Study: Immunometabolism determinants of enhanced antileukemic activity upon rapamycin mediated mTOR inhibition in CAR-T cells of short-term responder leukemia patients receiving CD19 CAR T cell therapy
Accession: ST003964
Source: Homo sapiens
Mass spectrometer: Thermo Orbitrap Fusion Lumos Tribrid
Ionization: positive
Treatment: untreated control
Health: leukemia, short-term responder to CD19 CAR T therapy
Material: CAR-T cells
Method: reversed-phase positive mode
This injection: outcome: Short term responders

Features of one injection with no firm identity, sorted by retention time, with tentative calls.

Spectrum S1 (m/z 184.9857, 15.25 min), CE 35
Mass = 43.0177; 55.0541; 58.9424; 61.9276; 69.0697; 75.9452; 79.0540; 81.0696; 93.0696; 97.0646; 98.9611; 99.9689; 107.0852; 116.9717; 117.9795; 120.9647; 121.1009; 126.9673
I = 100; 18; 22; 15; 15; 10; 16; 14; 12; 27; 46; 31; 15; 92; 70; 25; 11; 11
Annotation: Reads as inorganic or metal-containing ion.

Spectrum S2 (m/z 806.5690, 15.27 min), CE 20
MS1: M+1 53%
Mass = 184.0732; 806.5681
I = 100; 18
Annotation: [M+H]+ of PC 38:6, C46H80NO8P. A better scan would help confirm this.
Peaks: 806.5681 precursor; 184.0732 C5H15NO4P+

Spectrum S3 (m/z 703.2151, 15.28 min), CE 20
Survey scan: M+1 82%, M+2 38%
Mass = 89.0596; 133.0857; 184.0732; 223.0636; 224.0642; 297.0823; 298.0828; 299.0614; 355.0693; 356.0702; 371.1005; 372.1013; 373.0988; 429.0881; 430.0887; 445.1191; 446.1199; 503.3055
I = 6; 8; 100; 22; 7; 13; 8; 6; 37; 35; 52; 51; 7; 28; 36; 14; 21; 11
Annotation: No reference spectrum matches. Formula: undetermined. Fragments with one fitting formula: 133.0857 C6H13O3+, 89.0596 C4H9O2+.

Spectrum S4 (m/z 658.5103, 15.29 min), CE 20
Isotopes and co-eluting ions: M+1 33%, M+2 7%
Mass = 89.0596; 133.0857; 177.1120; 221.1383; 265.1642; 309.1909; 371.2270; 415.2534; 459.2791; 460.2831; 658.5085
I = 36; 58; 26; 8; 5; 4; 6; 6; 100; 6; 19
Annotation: Likely formula C33H68O11 ([M+NH4]+, ion C33H72NO11+). Likely class: Organooxygen compounds.
Possible structures for C33H68O11 [M+NH4]+ (probability): 0.13 CCCCCCCCCCCC(C)OCCOCCOCCOCCOCCOCCOCCOCCOCCOCCO; 0.11 C13-Alcohol-10-ethoxylate, CCCCCCCCCCCCCOCCOCCOCCOCCOCCOCCOCCOCCOCCOCCO; 0.76 something else
Peaks: 658.5085 precursor; 459.2791 C20H43O11+ (loss of C13H29N); 415.2534 C18H39O10+; 371.2270 C16H35O9+; 265.1642 C12H25O6+; 221.1383 C10H21O5+; 177.1120 C8H17O4+; 133.0857 C6H13O3+; 89.0596 C4H9O2+

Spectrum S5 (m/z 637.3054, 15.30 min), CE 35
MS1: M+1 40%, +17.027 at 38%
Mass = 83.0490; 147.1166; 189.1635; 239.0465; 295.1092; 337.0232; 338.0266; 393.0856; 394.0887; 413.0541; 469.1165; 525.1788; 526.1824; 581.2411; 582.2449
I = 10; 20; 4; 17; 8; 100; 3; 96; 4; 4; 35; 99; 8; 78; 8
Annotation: Ion formula probably C33H51O8P2+.
Possible structures for C33H50O8P2 [M+H]+ (probability): 0.47 CC(C)(C)c1ccc(OP2(=O)OCC3(CO2)COP(=O)(Oc2ccc(C(C)(C)C)cc2C(C)(C)C)OC3)c(C(C)(C)C)c1; 0.53 something else
Peaks: 581.2411 C29H43O8P2+ (loss of C4H8); 525.1788 C25H35O8P2+ (loss of C8H16); 469.1165 C21H27O8P2+ (loss of C12H24); 393.0856 C15H23O8P2+; 337.0232 C11H15O8P2+; 295.1092 C15H20O4P+; 239.0465 C11H12O4P+; 189.1635 C14H21+; 147.1166 C11H15+; 83.0490 C5H7O+

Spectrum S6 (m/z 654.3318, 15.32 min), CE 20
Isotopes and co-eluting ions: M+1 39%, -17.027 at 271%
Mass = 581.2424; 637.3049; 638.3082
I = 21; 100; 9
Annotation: Ion formula probably C33H54NO8P2+. The call may need more than this one scan.
Possible structures for C33H50O8P2 [M+NH4]+ (probability): 0.30 CC(C)(C)c1ccc(OP2(=O)OCC3(CO2)COP(=O)(Oc2ccc(C(C)(C)C)cc2C(C)(C)C)OC3)c(C(C)(C)C)c1; 0.70 something else
Peaks: 637.3049 C33H51O8P2+ (loss of NH3); 581.2424 C29H43O8P2+ (loss of C4H11N)

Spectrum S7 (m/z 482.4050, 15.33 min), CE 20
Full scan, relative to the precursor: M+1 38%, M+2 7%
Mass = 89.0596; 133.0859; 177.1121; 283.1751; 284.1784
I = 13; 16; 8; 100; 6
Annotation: Likely formula C25H52O7 ([M+NH4]+, ion C25H56NO7+).
Possible structures for C25H52O7 [M+NH4]+ (probability): 0.24 CCCCCCCCCCCCCOCCOCCOCCOCCOCCOCCO; 0.08 CCCCCCCCCCCC(C)OCCOCCOCCOCCOCCOCCO (in silico); 0.68 something else
Peaks: 283.1751 C12H27O7+ (loss of C13H29N)

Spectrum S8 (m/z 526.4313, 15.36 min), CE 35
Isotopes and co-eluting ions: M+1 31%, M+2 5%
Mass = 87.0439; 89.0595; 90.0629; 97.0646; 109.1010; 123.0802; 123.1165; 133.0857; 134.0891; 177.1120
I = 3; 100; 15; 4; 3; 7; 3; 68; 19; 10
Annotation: Likely formula C27H56O8 ([M+NH4]+, ion C27H60NO8+). Likely class: Organooxygen compounds.
Possible structures for C27H56O8 [M+NH4]+ (probability): 0.18 CCCCCCCCCCCCCOCCOCCOCCOCCOCCOCCOCCO; 0.06 CCCCCCCCCCCC(C)OCCOCCOCCOCCOCCOCCOCCO (in silico); 0.76 something else
Peaks: 123.0802 C8H11O+

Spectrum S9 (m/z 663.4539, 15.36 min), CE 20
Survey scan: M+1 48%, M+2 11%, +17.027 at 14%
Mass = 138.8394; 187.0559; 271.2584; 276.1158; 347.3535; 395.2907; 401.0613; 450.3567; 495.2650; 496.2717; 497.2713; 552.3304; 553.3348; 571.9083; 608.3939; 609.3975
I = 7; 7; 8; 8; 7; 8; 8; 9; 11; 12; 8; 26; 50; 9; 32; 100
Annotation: The ion is C42H64O4P+. A better scan would help confirm this. Much of the strong signal is not assigned to this ion.

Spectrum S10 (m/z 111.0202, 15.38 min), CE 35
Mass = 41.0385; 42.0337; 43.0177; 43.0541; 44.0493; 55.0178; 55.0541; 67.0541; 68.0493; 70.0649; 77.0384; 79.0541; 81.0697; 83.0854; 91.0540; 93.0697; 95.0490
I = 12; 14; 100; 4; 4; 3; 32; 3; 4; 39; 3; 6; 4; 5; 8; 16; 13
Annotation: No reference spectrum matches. Formula: undetermined. Fragments with one fitting formula: 43.0177 C2H3O+.

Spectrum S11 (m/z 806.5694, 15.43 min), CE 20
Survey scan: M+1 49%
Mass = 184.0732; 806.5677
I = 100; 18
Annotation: [M+H]+ of PC 38:6, C46H80NO8P. A better scan would help confirm this.
Peaks: 806.5677 precursor; 184.0732 C5H15NO4P+

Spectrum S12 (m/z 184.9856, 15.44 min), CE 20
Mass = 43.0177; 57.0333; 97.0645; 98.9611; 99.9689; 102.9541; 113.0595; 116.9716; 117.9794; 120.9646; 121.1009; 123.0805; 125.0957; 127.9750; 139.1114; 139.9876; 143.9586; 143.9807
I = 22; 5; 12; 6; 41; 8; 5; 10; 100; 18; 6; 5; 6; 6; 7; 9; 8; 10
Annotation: Reads as inorganic or metal-containing ion. A better scan would help confirm this.

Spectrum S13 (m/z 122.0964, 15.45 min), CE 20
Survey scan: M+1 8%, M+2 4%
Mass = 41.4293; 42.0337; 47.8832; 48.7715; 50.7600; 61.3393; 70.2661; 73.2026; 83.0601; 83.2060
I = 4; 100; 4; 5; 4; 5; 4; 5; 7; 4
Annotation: Likely formula C8H11N ([M+H]+, ion C8H12N+).
Possible structures for C8H11N [M+H]+ (probability): 0.11 2,4,6-Trimethylpyridine, Cc1cc(C)nc(C)c1; 0.89 something else
Peaks: 42.0337 C2H4N+ (loss of C6H8)

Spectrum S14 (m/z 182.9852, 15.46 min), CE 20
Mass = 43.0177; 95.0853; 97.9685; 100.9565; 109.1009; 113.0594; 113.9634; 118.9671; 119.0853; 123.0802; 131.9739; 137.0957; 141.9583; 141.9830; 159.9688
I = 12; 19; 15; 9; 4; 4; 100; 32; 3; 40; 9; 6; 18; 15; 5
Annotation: Reads as inorganic or metal-containing ion.

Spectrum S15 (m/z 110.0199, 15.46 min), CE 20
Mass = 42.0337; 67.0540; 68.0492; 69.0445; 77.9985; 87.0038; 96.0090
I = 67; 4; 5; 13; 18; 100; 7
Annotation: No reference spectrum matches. Formula: undetermined. Fragments with one fitting formula: 42.0337 C2H4N+.

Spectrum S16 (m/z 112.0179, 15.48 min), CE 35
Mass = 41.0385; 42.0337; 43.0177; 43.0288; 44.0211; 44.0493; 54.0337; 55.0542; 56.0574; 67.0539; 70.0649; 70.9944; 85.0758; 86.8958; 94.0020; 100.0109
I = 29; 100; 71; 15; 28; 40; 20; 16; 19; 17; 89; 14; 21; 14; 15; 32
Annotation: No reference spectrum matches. Formula: undetermined.

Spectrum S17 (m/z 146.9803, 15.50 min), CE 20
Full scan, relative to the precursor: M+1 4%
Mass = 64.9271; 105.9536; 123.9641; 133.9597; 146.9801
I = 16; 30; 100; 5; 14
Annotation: Likely magnesium adduct ion: MgC2H4N2O2Cl+.

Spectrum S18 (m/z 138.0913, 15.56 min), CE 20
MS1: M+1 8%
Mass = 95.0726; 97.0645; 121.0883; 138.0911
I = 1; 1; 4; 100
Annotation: Likely formula C8H11NO ([M+H]+, ion C8H12NO+).
Peaks: 138.0911 precursor; 121.0883 C8H11N+•; 97.0645 C6H9O+ (loss of C2H3N)

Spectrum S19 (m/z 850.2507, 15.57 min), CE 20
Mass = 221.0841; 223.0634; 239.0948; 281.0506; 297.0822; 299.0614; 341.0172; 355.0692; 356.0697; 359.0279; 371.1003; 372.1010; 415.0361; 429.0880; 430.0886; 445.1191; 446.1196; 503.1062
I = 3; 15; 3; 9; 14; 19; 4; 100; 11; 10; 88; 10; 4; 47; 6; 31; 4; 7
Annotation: Reads as siloxane background ion.

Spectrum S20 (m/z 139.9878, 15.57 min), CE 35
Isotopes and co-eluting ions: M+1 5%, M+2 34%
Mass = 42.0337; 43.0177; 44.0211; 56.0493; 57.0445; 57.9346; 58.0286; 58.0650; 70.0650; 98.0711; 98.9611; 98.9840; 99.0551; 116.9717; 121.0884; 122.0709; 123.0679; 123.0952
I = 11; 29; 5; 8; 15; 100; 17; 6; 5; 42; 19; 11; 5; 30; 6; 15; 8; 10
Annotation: Reads as inorganic or metal-containing ion. A better scan would help confirm this.

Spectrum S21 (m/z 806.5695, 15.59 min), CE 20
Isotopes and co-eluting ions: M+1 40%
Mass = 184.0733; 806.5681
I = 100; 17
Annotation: [M+H]+ of PC 38:6, C46H80NO8P. A better scan would help confirm this.
Peaks: 806.5681 precursor; 184.0733 C5H15NO4P+

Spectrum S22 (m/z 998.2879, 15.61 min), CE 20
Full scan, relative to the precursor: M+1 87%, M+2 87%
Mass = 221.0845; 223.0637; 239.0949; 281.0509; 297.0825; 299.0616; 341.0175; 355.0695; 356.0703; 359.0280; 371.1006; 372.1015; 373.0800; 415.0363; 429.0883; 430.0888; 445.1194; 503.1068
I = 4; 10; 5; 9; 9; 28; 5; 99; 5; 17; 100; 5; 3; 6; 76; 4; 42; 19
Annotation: Reads as siloxane background ion.

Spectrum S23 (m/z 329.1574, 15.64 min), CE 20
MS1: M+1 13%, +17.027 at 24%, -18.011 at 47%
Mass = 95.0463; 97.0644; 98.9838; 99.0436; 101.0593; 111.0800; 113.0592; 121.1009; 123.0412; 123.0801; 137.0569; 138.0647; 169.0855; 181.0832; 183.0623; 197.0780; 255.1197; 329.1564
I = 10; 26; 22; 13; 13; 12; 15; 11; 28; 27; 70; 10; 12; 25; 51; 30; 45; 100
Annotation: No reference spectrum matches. Formula candidates: C14H26NaO7+ 0.18. Fragments with one fitting formula: 169.0855 C9H13O3+, 123.0801 C8H11O+, 121.1009 C9H13+, 113.0592 C6H9O2+, 111.0800 C7H11O+, 101.0593 C5H9O2+, 99.0436 C5H7O2+, 97.0644 C6H9O+.

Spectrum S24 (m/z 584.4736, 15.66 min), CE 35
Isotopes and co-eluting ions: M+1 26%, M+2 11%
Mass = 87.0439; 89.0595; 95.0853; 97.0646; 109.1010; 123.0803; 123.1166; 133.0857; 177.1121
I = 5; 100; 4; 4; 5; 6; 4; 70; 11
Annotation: Tentatively CCCCCCCCCCCCCCOCCOCCOCCOCCOCCOCCOCCOCCO or a related isomer (C30H62O9, [M+NH4]+). Likely class: Organooxygen compounds.
Possible structures for C30H62O9 [M+NH4]+ (probability): 0.57 CCCCCCCCCCCCCCOCCOCCOCCOCCOCCOCCOCCOCCO; 0.43 something else
Peaks: 177.1121 C8H17O4+; 133.0857 C6H13O3+; 123.0803 C8H11O+; 109.1010 C8H13+; 97.0646 C6H9O+; 95.0853 C7H11+; 89.0595 C4H9O2+; 87.0439 C4H7O2+

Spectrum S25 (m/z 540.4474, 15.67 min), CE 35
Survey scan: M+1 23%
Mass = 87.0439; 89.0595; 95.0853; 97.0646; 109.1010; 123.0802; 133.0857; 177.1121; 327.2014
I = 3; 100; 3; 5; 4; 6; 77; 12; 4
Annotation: Tentatively CCCCCCCCCCCCCCOCCOCCOCCOCCOCCOCCOCCO or a related isomer (C28H58O8, [M+NH4]+). Likely class: Organooxygen compounds.
Possible structures for C28H58O8 [M+NH4]+ (probability): 0.57 CCCCCCCCCCCCCCOCCOCCOCCOCCOCCOCCOCCO; 0.43 something else
Peaks: 327.2014 C14H31O8+; 123.0802 C8H11O+; 97.0646 C6H9O+
